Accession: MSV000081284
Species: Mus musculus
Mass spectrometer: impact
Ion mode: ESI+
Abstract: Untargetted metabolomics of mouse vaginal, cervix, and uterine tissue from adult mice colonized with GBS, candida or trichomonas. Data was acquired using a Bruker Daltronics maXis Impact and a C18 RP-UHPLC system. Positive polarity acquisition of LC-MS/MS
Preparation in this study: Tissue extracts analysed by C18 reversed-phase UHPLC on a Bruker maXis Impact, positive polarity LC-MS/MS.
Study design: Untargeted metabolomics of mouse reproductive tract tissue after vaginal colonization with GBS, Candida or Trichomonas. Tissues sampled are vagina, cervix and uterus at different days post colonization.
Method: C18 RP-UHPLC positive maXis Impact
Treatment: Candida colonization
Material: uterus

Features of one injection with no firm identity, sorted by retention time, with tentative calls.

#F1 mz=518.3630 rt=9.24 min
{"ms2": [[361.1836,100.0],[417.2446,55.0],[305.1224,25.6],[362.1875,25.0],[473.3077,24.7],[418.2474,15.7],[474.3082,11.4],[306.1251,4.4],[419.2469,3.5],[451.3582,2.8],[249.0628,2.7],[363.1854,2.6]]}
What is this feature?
Mass differences fit C2H7N to 473.3077. Candidate ion formulas, none certain: C27H52NO8+ 0.20. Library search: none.

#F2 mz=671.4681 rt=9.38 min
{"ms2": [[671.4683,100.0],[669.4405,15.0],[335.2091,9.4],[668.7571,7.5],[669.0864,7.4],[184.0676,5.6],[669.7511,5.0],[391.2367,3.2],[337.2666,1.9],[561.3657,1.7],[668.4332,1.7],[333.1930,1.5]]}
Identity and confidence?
Ion formula probably C34H69N2NaO7P+. This ion alone may not settle the call.

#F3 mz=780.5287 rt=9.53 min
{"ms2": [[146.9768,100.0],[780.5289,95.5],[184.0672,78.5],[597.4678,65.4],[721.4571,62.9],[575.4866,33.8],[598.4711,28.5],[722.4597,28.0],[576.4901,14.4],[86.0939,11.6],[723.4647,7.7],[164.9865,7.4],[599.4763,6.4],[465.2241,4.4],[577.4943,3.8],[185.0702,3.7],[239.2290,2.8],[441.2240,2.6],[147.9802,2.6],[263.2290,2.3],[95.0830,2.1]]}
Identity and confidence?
Mass differences fit C3H9N to 721.4571. Low-mass fragments fit 86.0939 C5H12N+. Formula: undetermined. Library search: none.

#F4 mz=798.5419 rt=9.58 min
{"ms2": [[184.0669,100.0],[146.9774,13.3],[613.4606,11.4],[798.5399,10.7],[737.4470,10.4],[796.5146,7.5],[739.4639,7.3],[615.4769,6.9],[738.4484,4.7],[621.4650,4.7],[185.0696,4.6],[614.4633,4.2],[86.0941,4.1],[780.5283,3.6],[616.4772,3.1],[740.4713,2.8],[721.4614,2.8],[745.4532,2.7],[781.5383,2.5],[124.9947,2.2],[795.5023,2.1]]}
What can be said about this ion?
Ion formula probably C45H78NNaO7P+. This ion alone may not settle the call. Much of the strong signal is not assigned to this ion.

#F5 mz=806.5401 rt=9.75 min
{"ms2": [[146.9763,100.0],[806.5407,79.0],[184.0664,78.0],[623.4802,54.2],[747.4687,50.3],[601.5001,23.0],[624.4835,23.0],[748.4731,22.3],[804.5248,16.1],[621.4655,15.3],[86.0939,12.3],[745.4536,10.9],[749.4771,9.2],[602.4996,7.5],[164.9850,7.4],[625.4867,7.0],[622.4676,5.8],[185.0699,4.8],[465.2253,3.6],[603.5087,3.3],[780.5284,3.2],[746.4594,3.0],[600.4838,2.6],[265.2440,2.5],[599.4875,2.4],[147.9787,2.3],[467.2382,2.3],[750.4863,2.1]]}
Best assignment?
Mass differences fit C3H9N to 747.4687. Low-mass fragments fit 86.0939 C5H12N+. Formula: undetermined. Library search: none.

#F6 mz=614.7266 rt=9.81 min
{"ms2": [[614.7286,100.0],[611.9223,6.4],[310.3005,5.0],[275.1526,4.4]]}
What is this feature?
Reads as inorganic or metal-containing ion. A better scan would help confirm this. Confidence 0.58.

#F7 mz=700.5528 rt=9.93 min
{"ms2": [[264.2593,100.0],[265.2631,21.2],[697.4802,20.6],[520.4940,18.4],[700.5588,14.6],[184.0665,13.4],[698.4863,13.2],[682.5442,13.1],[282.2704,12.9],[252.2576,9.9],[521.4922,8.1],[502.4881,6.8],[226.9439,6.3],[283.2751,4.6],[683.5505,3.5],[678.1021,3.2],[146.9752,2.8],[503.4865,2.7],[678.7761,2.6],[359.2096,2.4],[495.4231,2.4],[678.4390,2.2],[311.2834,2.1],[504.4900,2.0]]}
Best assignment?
Mass differences fit H2O to 682.5442, C6H12O6 to 520.4940. Formula: undetermined. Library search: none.

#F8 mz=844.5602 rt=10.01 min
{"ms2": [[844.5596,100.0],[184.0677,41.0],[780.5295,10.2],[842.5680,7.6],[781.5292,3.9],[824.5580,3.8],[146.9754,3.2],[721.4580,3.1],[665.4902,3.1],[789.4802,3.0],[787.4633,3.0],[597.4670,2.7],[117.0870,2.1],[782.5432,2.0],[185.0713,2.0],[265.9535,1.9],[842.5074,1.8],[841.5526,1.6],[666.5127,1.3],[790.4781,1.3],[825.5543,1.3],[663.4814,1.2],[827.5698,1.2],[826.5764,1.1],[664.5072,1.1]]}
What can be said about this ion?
Ion formula probably C45H83NO11P+. A better scan would help confirm this.

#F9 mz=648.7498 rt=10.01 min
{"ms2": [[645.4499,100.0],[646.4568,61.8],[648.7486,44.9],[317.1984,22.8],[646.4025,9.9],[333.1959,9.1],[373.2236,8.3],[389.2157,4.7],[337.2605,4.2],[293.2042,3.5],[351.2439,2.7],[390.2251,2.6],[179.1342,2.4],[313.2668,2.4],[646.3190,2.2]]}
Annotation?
Reads as inorganic or metal-containing ion. A better scan would help confirm this. Confidence 0.71.

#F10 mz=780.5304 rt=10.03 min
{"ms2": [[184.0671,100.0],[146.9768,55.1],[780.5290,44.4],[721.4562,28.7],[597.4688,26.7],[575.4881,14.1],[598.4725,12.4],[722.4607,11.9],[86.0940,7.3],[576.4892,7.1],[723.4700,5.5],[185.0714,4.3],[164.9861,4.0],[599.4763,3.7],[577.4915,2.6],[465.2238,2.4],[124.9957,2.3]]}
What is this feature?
Mass differences fit C3H9N to 721.4562. Low-mass fragments fit 86.0940 C5H12N+. Formula: undetermined. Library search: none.

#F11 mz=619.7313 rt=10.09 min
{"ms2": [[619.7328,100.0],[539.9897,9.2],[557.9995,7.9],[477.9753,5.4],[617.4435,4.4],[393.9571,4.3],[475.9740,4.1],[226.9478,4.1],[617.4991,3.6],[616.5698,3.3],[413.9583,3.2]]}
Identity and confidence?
Reads as inorganic or metal-containing ion. A better scan would help confirm this. Confidence 0.78.

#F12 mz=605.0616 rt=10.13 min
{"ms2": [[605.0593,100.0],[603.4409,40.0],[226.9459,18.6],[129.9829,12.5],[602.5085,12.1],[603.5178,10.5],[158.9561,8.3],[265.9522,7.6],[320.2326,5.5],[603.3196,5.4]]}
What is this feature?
Reads as inorganic or metal-containing ion. Confidence 0.80.

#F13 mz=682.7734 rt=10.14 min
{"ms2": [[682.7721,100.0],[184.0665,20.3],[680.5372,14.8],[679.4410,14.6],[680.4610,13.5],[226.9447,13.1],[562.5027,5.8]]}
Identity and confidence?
Reads as inorganic or metal-containing ion. A better scan would help confirm this. Confidence 0.65.

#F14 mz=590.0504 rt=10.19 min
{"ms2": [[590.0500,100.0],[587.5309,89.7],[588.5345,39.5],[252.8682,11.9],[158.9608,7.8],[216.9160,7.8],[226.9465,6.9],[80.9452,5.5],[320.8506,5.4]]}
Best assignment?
Reads as inorganic or metal-containing ion. A better scan would help confirm this. Confidence 0.77.

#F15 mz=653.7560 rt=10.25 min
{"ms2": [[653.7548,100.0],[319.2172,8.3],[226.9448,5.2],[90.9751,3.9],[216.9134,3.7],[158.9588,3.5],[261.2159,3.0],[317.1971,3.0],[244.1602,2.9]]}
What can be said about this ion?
Reads as inorganic or metal-containing ion. A better scan would help confirm this. Confidence 0.60.

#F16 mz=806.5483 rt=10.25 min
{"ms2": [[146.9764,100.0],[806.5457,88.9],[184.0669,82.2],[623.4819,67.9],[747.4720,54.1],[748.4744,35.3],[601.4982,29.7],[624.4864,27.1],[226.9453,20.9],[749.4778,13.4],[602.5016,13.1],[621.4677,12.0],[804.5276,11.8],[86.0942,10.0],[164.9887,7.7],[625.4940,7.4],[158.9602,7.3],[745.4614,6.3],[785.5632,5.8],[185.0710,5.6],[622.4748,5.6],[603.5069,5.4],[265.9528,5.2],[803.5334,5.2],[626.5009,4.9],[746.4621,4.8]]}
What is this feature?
Mass differences fit C3H9N to 747.4720. Low-mass fragments fit 86.0942 C5H12N+. Formula: undetermined. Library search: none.

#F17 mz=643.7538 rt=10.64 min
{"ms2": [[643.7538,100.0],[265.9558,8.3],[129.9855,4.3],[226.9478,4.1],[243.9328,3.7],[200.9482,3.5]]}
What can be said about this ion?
Reads as inorganic or metal-containing ion. Confidence 0.80.

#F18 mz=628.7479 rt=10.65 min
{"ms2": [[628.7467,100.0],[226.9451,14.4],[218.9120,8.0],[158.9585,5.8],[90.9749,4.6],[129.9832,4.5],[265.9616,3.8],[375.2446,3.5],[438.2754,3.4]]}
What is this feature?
Reads as inorganic or metal-containing ion. Confidence 0.80.

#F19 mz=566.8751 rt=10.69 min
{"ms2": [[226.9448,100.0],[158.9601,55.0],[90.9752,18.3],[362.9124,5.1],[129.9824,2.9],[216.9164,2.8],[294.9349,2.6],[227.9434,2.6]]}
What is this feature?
Reads as inorganic or metal-containing ion. Confidence 0.80.
